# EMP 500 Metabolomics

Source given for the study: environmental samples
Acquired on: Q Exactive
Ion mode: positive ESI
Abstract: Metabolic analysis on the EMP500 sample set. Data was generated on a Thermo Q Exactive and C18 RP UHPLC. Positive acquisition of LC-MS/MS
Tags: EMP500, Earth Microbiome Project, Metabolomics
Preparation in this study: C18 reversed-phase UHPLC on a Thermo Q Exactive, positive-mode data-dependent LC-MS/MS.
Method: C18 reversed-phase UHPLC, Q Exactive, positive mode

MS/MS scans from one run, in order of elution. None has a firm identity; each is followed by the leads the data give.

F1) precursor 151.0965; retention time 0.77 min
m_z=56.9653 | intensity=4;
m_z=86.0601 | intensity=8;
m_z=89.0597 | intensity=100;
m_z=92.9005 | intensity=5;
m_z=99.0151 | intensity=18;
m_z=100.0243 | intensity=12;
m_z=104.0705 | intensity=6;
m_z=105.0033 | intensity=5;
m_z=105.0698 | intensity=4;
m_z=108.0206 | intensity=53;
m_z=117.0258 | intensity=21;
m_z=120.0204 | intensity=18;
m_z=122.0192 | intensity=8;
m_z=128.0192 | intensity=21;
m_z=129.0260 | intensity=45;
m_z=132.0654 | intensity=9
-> Likely formula C6H14O4 ([M+H]+, ion C6H15O4+). Much of the strong signal is not assigned to this ion.

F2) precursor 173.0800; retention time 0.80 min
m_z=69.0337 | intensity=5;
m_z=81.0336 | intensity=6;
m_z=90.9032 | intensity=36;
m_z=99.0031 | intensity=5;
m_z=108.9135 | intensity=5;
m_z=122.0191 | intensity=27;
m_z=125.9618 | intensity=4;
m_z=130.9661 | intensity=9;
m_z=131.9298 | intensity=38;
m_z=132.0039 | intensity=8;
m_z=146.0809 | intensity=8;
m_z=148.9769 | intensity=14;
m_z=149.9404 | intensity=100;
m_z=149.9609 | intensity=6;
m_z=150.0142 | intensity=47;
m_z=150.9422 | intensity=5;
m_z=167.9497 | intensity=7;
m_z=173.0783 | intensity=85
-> Small ions: 81.0336 C5H5O+.

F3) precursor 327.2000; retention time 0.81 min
m_z=70.0653 | intensity=6;
m_z=73.0286 | intensity=12 | label=C3H5O2+;
m_z=87.0441 | intensity=7 | label=C4H7O2+;
m_z=89.0597 | intensity=100 | label=C4H9O2+ (*CCOCCO);
m_z=133.0859 | intensity=54 | label=C6H13O3+ (*CCOCCOCCO);
m_z=177.1118 | intensity=10 | label=C8H17O4+ (*CCOCCOCCOCCO);
m_z=283.1745 | intensity=14 | label=C12H27O7+ (loss of C2H4O);
m_z=327.2015 | intensity=5 | label=C14H31O8+ (precursor)
-> Likely heptaethylene glycol, OCCOCCOCCOCCOCCOCCOCCO (C14H30O8, [M+H]+). Class: Organooxygen compounds.
Candidates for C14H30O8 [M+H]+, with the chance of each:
  heptaethylene glycol, OCCOCCOCCOCCOCCOCCOCCO: 74%
  not listed: 26%

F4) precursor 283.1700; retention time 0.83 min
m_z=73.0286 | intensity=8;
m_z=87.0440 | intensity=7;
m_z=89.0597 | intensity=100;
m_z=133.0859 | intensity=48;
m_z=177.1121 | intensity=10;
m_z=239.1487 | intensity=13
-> Small ions: 89.0597 C4H9O2+, 87.0440 C4H7O2+, 73.0286 C3H5O2+.

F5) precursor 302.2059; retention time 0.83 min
m_z=72.0810 | intensity=36 | label=C4H10N+;
m_z=86.0964 | intensity=100 | label=C5H12N+;
m_z=116.0704 | intensity=5 | label=C5H10NO2+;
m_z=185.1647 | intensity=53 | label=C10H21N2O+;
m_z=189.1233 | intensity=10 | label=C8H17N2O3+;
m_z=199.1803 | intensity=7 | label=C11H23N2O+;
m_z=213.1597 | intensity=20 | label=C11H21N2O2+ (loss of C3H7NO2)
-> [M+H]+ of C14H27N3O4; a weak lead is Ile-Val-Ala, CCC(C)C(N)C(=O)NC(C(=O)NC(C)C(=O)O)C(C)C or something close to it. Class: Polypeptides.
Candidates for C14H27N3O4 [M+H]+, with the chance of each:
  Ile-Val-Ala, CCC(C)C(N)C(=O)NC(C(=O)NC(C)C(=O)O)C(C)C: 24%
  Val-Ile-Ala, CCC(C)C(NC(=O)C(N)C(C)C)C(=O)NC(C)C(=O)O: 4%
  Leu-Val-Ala, CC(C)CC(N)C(=O)NC(C(=O)NC(C)C(=O)O)C(C)C: 3%
  not listed: 69%

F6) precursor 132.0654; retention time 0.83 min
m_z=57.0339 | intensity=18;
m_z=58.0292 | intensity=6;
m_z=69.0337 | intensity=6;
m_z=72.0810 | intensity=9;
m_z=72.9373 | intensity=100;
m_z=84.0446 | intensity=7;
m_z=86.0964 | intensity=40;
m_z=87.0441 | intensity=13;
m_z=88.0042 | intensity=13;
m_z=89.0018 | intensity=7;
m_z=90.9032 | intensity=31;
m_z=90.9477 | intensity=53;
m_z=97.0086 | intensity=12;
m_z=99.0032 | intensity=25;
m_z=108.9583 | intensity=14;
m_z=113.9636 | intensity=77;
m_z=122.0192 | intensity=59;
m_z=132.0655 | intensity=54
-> Best ion formula, uncertain: C5H10NO3+. Much of the strong signal is not assigned to this ion.

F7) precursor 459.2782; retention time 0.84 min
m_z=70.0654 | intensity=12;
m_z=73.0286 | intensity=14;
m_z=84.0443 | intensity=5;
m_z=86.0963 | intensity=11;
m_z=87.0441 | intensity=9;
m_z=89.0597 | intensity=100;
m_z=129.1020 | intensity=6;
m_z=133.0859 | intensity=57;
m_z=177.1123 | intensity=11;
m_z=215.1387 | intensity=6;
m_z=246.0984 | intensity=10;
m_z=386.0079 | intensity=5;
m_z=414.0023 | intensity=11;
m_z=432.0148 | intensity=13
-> Small ions: 89.0597 C4H9O2+, 87.0441 C4H7O2+, 86.0963 C5H12N+, 84.0443 C4H6NO+, 73.0286 C3H5O2+, 70.0654 C4H8N+.

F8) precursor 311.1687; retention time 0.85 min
m_z=60.0560 | intensity=6;
m_z=70.0655 | intensity=9;
m_z=73.0286 | intensity=73 | label=C3H5O2+;
m_z=89.0597 | intensity=100 | label=C4H9O2+;
m_z=129.1025 | intensity=6;
m_z=133.0858 | intensity=46 | label=C6H13O3+;
m_z=177.1120 | intensity=9 | label=C8H17O4+;
m_z=239.1489 | intensity=5 | label=C10H23O6+ (loss of C3H4O2);
m_z=252.9808 | intensity=11;
m_z=283.1738 | intensity=8 | label=C12H27O7+ (loss of CO)
-> [M+H]+ of C13H26O8; best candidate, uncertain: O=COCCOCCOCCOCCOCCOCCO.
Candidates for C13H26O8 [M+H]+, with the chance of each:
  O=COCCOCCOCCOCCOCCOCCO: 54%
  O=C(O)CCOCCOCCOCCOCCOCCO: 5%
  not listed: 41%
